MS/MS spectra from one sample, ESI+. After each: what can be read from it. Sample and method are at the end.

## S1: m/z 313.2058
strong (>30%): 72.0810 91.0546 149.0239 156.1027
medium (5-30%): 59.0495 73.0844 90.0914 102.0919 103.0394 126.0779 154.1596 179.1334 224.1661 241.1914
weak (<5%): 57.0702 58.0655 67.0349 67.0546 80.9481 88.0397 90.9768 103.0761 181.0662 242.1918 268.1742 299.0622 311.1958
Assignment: Fragments with one fitting formula: 154.1596 C10H20N+, 103.0394 C4H7O3+, 102.0919 C5H12NO+, 91.0546 C7H7+, 90.0914 C4H12NO+, 72.0810 C4H10N+, 59.0495 C3H7O+. RT 733 s.

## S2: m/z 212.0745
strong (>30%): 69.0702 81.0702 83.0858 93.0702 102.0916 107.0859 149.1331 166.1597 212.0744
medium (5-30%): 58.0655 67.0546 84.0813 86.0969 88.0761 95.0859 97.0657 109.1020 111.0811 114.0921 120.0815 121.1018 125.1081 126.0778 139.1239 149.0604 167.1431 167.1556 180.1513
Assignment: Fragments with one fitting formula: 121.1018 C9H13+, 120.0815 C8H10N+, 114.0921 C6H12NO+, 111.0811 C7H11O+, 107.0859 C8H11+, 95.0859 C7H11+, 93.0702 C7H9+, 88.0761 C4H10NO+, 86.0969 C5H12N+, 84.0813 C5H10N+, 83.0858 C6H11+, 81.0702 C6H9+, 69.0702 C5H9+, 67.0546 C5H7+, 58.0655 C3H8N+. RT 733 s.

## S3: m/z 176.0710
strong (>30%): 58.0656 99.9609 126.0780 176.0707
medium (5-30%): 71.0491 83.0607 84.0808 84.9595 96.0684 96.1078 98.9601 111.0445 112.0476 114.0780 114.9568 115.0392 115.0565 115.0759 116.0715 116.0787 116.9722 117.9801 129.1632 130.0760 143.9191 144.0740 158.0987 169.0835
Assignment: Ion formula C10H10NO2+; adduct and structure open. This scan alone may not settle the call. Some main peaks are unassigned, so the spectrum may be mixed. RT 738 s.

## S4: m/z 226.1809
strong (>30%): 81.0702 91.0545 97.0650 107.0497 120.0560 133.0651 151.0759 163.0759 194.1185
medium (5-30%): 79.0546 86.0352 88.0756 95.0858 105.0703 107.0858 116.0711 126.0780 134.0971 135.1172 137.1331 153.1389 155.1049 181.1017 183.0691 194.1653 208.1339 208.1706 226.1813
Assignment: Ion formula C13H24NO2+; adduct and structure open. This scan alone may not settle the call. RT 738 s.

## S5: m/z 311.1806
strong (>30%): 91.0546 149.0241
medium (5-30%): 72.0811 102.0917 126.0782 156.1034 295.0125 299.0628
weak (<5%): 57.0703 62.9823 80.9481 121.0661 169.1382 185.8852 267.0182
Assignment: Fragments with one fitting formula: 102.0917 C5H12NO+, 91.0546 C7H7+, 72.0811 C4H10N+. RT 752 s.

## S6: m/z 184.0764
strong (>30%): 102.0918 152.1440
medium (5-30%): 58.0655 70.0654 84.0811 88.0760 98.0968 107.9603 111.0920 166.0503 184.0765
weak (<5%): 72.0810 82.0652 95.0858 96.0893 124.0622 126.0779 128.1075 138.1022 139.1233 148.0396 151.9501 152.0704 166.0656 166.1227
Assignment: Fragments with one fitting formula: 111.0920 C6H11N2+, 88.0760 C4H10NO+, 58.0655 C3H8N+. RT 753 s.

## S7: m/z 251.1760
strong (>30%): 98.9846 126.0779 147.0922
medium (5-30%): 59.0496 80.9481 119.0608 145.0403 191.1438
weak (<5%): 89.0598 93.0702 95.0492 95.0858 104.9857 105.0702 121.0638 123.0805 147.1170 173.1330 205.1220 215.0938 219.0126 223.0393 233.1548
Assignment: Tentative composition C14H23N2O2+. The call may need more than this one scan. RT 758 s.

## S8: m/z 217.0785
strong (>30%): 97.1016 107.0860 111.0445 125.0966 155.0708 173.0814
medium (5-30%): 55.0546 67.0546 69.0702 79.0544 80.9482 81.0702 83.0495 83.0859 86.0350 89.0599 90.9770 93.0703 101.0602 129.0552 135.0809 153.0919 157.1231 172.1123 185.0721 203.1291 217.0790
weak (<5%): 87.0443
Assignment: Tentative composition C13H14OP+. The call may need more than this one scan. RT 759 s.

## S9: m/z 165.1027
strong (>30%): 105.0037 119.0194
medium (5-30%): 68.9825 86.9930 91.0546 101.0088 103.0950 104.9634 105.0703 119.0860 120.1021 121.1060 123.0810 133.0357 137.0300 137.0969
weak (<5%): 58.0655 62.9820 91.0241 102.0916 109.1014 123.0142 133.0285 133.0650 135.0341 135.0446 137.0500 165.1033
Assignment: Ion formula C9H13N2O+; adduct and structure open. This scan alone may not settle the call. RT 759 s.

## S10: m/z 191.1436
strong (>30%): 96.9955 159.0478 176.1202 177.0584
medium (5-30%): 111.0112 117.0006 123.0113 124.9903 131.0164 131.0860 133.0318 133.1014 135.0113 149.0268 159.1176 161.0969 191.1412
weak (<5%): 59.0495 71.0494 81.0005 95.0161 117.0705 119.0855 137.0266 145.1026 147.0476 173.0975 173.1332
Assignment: Tentative composition C13H19O+. Some main peaks are unassigned, so the spectrum may be mixed. RT 761 s.

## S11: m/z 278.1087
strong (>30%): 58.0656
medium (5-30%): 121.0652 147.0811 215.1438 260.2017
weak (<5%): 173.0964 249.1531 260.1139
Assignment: Fragments with one fitting formula: 58.0656 C3H8N+. RT 765 s.

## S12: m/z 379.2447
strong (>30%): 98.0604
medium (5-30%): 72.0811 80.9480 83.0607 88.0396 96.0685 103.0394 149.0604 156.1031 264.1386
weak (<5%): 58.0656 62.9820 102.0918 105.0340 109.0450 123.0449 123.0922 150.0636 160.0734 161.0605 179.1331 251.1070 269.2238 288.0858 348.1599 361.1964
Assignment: Fragments with one fitting formula: 103.0394 C4H7O3+, 98.0604 C5H8NO+, 88.0396 C3H6NO2+, 83.0607 C4H7N2+, 72.0811 C4H10N+. Tentative formulas, best first: C17H35N2O7+ 0.44. RT 766 s.

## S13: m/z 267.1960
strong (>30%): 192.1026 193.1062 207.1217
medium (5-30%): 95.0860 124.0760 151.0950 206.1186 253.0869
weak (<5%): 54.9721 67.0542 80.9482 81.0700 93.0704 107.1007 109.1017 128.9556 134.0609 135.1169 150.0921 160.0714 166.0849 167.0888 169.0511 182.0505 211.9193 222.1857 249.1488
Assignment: Tentative composition C16H27O3+. The call may need more than this one scan. Some main peaks are unassigned, so the spectrum may be mixed. RT 769 s.

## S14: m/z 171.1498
strong (>30%): 72.0447 [C3H6NO+ (C6H13N lost)] 89.0713 [C3H9N2O+ (C6H10 lost)] 171.1496 [C9H19N2O+ (precursor)]
medium (5-30%): 69.0702 [C5H9+] 83.0858 [C6H11+ (C3H8N2O lost)] 97.0652 [C6H9O+ (C3H10N2 lost)] 111.0809 [C7H11O+ (C2H8N2 lost)]
weak (<5%): 55.0547 [C4H7+] 59.0495 62.9819 67.0544 71.0492 79.0543 83.0493 86.0350 93.0699 95.0858 101.0600 107.0859 [C8H11+ (CH8N2O lost)] 111.0440 125.0968 125.1328 126.0776 135.1172 139.0410 139.0759 139.1315 153.0916
Assignment: [M+H]+ of C9H18N2O; best candidate, uncertain: 3-Cyclohexyl-1,1-dimethylurea, CN(C)C(=O)NC1CCCCC1. RT 773 s.
Structure candidates for C9H18N2O [M+H]+, most likely first: 59% 3-Cyclohexyl-1,1-dimethylurea, CN(C)C(=O)NC1CCCCC1; 41% something else

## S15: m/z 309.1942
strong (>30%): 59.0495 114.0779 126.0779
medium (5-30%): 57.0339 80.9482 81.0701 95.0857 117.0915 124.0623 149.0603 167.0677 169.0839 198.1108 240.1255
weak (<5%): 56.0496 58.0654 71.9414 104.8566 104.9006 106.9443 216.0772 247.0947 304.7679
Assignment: Fragments with one fitting formula: 117.0915 C6H13O2+, 95.0857 C7H11+, 81.0701 C6H9+, 59.0495 C3H7O+, 57.0339 C3H5O+. RT 779 s.

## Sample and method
Instrument: Q Exactive
Preparation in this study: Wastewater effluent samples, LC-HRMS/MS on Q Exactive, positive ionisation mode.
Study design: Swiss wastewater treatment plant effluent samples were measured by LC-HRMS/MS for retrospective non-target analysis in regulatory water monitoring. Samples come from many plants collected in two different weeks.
Run details: method: positive mode LC-MS/MS Q Exactive; material: wastewater effluent
Title: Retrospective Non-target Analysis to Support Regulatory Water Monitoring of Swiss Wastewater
